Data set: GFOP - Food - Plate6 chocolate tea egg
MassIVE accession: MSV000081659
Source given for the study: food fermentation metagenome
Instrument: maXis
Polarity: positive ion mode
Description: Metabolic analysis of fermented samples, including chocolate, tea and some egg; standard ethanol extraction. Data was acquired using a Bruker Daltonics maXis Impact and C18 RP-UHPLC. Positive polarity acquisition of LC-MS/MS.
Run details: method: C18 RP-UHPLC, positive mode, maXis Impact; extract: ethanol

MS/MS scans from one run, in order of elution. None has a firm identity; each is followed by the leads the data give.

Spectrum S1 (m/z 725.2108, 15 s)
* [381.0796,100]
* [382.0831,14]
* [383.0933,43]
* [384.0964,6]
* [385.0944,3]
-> Tentative formulas, best first: C27H42NaO21+ (score 0.11, explains 100%).

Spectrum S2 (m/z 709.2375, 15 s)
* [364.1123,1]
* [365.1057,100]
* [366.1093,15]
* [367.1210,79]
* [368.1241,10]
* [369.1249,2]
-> Tentative formulas, best first: C33H41O17+ (score 0.21, explains 100%).

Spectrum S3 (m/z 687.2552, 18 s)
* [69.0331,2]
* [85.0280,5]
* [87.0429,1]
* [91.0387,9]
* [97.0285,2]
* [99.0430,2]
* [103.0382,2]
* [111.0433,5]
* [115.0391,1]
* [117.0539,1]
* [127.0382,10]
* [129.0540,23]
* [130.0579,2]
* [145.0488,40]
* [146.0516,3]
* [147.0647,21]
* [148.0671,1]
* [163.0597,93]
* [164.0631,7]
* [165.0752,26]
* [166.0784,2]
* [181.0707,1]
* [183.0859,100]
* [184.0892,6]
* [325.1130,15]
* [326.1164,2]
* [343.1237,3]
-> Small ions: 91.0387 C3H7O3+, 85.0280 C4H5O2+.

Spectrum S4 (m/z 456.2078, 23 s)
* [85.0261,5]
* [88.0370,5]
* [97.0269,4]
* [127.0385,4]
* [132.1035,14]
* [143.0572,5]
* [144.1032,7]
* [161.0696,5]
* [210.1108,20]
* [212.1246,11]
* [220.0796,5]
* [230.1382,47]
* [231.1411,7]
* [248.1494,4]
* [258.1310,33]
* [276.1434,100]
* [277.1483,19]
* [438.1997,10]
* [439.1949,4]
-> Best ion formula, uncertain: C18H34NO12+. The call may need more than this one scan.
Peak assignments: 127.0385 C6H7O3+; 210.1108 C11H16NO3+; 220.0796 C8H14NO6+; 230.1382 C11H20NO4+; 248.1494 C11H22NO5+; 276.1434 C12H22NO6+

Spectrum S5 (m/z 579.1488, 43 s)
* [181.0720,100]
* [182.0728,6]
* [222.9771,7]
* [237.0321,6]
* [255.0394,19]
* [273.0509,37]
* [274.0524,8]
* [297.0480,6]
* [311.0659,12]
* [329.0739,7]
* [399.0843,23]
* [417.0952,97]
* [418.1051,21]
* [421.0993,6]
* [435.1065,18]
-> Precursor loses C6H10O5 to 417.0952, C6H12O6 to 399.0843.

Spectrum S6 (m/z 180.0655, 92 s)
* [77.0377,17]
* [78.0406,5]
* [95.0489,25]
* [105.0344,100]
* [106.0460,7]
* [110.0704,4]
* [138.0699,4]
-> Best ion formula, uncertain: C9H10NO3+. The call may need more than this one scan.

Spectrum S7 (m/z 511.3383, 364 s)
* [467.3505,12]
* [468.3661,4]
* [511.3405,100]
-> Composition C30H48NaO5+; not identified further. A better scan would help confirm this.

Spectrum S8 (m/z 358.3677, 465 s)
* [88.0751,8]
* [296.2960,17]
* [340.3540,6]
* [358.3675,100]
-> Best ion formula, uncertain: C22H48NO2+.

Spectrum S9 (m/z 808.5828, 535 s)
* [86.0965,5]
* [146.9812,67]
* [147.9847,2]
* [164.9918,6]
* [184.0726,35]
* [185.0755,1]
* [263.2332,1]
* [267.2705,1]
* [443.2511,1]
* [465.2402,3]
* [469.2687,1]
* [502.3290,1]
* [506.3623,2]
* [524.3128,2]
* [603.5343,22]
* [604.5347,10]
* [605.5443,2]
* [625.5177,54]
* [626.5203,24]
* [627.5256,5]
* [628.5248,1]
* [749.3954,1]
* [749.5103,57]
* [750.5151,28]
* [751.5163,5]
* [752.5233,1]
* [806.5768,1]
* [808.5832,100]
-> C44H84NNaO8P+; most likely C44H84NO8P as [M+Na]+. No structure assigned.
Peak assignments: 86.0965 C5H12N+; 146.9812 C2H5NaO4P+; 164.9918 C2H7NaO5P+; 603.5343 C39H71O4+; 749.5103 C41H75NaO8P+ loss of C3H9N

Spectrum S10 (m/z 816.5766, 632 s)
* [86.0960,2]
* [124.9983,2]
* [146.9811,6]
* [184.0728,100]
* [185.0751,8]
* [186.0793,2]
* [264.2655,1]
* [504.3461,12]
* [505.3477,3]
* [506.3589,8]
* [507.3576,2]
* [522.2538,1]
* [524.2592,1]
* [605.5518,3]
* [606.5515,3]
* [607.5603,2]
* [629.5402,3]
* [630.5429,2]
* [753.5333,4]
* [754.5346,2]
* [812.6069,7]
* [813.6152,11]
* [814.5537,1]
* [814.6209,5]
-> Tentatively the lipid PC 36:3;O2 (C44H82NO10P, [M+H]+).
Peak assignments: 184.0728 C5H15NO4P+; 506.3589 C26H53NO6P+

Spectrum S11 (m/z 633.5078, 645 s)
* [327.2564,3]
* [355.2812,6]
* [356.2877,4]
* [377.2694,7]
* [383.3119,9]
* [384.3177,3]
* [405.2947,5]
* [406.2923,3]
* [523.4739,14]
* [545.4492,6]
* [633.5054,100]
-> Best ion formula, uncertain: C37H70NaO6+. A better scan would help confirm this.

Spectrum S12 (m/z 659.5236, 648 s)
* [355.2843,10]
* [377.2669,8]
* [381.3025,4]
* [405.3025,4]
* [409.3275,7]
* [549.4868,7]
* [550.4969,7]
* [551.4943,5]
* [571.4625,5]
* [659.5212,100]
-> Best ion formula, uncertain: C39H72NaO6+.
Peak assignments: 355.2843 C21H39O4+; 549.4868 C35H65O4+; 659.5212 precursor

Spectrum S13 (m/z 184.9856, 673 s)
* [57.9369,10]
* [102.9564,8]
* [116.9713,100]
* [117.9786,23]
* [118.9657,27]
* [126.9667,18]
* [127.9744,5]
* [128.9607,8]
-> Reads as inorganic or metal-containing ion.
